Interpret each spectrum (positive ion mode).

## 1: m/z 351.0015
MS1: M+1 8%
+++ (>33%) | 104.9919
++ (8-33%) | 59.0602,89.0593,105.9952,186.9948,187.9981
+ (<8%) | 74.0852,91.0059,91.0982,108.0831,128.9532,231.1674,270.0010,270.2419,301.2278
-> Likely salt cluster ion: C8H12O8Na5+. Observed at 466 s. Energy setting: 35.

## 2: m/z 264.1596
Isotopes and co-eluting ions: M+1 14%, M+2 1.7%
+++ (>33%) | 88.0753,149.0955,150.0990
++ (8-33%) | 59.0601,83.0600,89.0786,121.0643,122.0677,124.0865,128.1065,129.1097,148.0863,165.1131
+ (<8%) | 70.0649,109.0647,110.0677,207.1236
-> Ion C15H22NO3+, likely [M+H]+ of C15H21NO3; structure open. Some main peaks are unassigned, so the spectrum may be mixed. Observed at 466 s. Energy setting: 35.

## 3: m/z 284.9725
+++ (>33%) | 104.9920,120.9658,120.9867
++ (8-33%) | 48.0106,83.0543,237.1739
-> Likely salt cluster ion: C4H9O8PNa3+. Observed at 468 s. Energy setting: 35.

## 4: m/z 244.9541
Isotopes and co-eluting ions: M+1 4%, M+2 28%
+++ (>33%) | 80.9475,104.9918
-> Likely salt cluster ion: C4H6O4ClNa4+. A better scan would help confirm this. Observed at 468 s. Energy setting: 35.

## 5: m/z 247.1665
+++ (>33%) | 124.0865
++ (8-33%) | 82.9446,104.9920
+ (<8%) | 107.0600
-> Composition C12H19N6+; not identified further. A better scan would help confirm this. The spectrum may be mixed. Observed at 468 s. Energy setting: 35.
Fragment ions: m/z 124.0865 C6H10N3+; m/z 107.0600 C6H7N2+

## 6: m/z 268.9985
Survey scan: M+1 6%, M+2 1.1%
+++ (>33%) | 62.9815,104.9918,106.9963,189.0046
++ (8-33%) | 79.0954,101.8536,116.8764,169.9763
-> Likely salt cluster ion: C6H9O6Na4+. A better scan would help confirm this. Observed at 468 s. Energy setting: 35.

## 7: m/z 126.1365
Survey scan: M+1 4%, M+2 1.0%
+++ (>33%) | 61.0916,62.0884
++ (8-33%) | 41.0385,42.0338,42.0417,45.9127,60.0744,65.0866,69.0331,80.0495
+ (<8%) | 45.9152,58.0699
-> No annotation. Observed at 468 s. Energy setting: 35.

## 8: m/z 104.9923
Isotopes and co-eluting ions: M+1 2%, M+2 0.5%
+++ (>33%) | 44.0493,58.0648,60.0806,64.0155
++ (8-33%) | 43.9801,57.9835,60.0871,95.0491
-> Unknown. Observed at 469 s. Energy setting: 35.

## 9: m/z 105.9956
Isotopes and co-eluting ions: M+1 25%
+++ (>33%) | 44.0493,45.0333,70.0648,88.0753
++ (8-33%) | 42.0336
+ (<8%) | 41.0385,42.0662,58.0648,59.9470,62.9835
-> Small ions: 42.0336 C2H4N+. Observed at 469 s. Energy setting: 35.

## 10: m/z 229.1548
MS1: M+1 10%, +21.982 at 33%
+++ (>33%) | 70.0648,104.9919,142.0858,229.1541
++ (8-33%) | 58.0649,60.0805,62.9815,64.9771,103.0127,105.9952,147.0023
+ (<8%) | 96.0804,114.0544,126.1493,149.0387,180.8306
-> Best ion formula, uncertain: C11H21N2O3+. A better scan would help confirm this. Observed at 470 s. Energy setting: 35.
Fragment ions: m/z 229.1541 precursor; m/z 142.0858 C7H12NO2+ (C4H9NO lost); m/z 114.0544 C5H8NO2+; m/z 103.0127 C2H3N2O3+; m/z 96.0804 C6H10N+; m/z 70.0648 C4H8N+; m/z 60.0805 C3H10N+; m/z 58.0649 C3H8N+

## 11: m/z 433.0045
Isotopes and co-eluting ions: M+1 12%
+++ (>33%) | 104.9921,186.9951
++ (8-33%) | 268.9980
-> Likely salt cluster ion: C10H15O10Na6+. Observed at 470 s. Energy setting: 35.

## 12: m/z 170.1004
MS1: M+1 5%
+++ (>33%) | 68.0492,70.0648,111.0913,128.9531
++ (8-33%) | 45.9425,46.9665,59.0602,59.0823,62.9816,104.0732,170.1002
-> Small ions: 70.0648 C4H8N+, 68.0492 C4H6N+, 59.0602 C2H7N2+. Commonly read as 70.0648 (proline immonium), though other structures fit. Observed at 470 s. Energy setting: 35.

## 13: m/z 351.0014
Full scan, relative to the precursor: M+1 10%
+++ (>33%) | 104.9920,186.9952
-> Likely salt cluster ion: C8H12O8Na5+. Observed at 471 s. Energy setting: 35.

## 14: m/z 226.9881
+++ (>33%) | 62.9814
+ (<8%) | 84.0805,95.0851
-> Reads as inorganic or metal-containing ion. Observed at 471 s. Energy setting: 35.

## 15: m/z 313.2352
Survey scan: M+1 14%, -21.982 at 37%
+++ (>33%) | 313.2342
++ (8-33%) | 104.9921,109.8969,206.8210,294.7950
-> Composition C16H34NaO4+; not identified further. This ion alone may not settle the call. Observed at 472 s. Energy setting: 35.

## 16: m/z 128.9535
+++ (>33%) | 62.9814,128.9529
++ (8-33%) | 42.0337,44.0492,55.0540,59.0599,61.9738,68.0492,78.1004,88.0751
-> Not annotated. Observed at 472 s. Energy setting: 35.

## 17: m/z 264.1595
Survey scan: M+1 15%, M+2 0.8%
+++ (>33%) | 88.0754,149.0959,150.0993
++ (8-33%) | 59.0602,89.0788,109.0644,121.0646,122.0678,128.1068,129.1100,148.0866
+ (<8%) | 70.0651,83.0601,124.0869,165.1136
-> Ion C15H22NO3+, likely [M+H]+ of C15H21NO3; structure open. Some main peaks are unassigned, so the spectrum may be mixed. Observed at 472 s. Energy setting: 35.

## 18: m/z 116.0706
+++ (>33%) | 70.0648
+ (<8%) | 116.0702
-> [M+H]+ of C5H9NO2; probably Proline, O=C(O)C1CCCN1 or a near isomer. Observed at 473 s. Energy setting: 35.
Possible structures for C5H9NO2 [M+H]+ (probability): Proline, O=C(O)C1CCCN1 38%; 2-(prop-1-enylamino)acetic acid, CC=CNCC(=O)O 3%; other 59%
Fragment ions: m/z 116.0702 precursor; m/z 70.0648 C4H8N+ (CH2O2 lost)

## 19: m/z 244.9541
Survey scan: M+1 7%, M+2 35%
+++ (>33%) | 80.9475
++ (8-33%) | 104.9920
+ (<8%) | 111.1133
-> Reads as inorganic or metal-containing ion. Observed at 473 s. Energy setting: 35.

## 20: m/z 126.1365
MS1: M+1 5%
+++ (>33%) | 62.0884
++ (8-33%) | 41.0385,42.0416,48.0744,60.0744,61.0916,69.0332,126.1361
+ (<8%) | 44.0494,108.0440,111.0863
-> No confident match or formula. Observed at 473 s. Energy setting: 35.

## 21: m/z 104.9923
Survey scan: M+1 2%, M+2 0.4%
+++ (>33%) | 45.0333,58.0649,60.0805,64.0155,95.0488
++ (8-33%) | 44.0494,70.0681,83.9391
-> Not annotated. Observed at 474 s. Energy setting: 35.

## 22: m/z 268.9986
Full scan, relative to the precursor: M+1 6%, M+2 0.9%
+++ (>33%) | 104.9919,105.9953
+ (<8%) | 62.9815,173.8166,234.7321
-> Likely salt cluster ion: C6H9O6Na4+. A better scan would help confirm this. Observed at 474 s. Energy setting: 35.

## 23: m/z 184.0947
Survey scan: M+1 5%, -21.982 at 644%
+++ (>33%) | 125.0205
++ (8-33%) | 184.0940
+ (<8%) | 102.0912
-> [M+Na]+ of C7H15NO3; best candidate, uncertain: Carnitine, C[N+](C)(C)CC(O)CC(=O)O. A better scan would help confirm this. Observed at 475 s. Energy setting: 35.
Possible structures for C7H16NO3 [M+Na]+ (probability): Carnitine, C[N+](C)(C)CC(O)CC(=O)O 67%; other 33%
Fragment ions: m/z 184.0940 precursor; m/z 125.0205 C4H6NaO3+ (C3H9N lost); m/z 102.0912 C5H12NO+ (C2H3NaO2 lost)

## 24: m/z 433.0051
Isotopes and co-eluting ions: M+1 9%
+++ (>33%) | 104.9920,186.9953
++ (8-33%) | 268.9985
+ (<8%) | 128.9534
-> Likely salt cluster ion: C10H15O10Na6+. Observed at 475 s. Energy setting: 35.

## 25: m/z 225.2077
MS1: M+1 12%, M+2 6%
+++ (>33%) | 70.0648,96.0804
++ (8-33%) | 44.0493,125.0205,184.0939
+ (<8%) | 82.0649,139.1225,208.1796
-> Ion C12H25N4+, likely [M+H]+ of C12H24N4; structure open. Observed at 475 s. Energy setting: 35.
Possible structures for C12H24N4 [M+H]+ (probability): CC1CC2NC(C)NC3NC(C)CC(N1)C23 16%; 5,12-dimethyl-1,4,8,11-tetrazacyclotetradeca-4,11-diene, CC1=NCCNCCC(C)=NCCNCC1 8%; CC1CC2NC(C)CC3NC(C)CC(N1)N32 7%; other 69%
Fragment ions: m/z 208.1796 C12H22N3+ (NH3 lost); m/z 139.1225 C8H15N2+ (C4H10N2 lost); m/z 96.0804 C6H10N+; m/z 82.0649 C5H8N+; m/z 70.0648 C4H8N+; m/z 44.0493 C2H6N+

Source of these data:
Sample origin: Homo sapiens
Acquired on: Thermo Orbitrap Fusion Lumos Tribrid
Study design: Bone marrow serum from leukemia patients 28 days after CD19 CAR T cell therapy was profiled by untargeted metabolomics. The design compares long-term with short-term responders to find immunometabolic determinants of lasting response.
Sample metadata: time: day 28 after CAR T infusion; method: HILIC positive; clinical group: leukemia, long-term responder to CD19 CAR T therapy; treatment: CD19 CAR T cell therapy; material: bone marrow serum
Project: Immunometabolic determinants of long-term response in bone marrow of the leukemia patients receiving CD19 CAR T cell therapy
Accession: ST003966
